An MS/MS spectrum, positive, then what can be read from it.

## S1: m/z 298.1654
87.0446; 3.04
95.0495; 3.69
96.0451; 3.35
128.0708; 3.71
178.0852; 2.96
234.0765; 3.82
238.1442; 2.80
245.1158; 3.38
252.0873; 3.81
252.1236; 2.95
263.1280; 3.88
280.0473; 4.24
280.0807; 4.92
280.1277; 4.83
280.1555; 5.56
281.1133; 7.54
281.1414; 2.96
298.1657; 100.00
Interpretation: Best ion formula, uncertain: C15H24NO5+. This ion alone may not settle the call. Observed at 0.9 min.

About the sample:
Source given for the study: environmental samples
MS platform: Q Exactive
Preparation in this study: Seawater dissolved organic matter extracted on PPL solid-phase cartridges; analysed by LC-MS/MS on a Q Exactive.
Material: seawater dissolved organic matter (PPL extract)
Setting: coastal survey (SMART)
Extract: PPL solid phase extraction
Project: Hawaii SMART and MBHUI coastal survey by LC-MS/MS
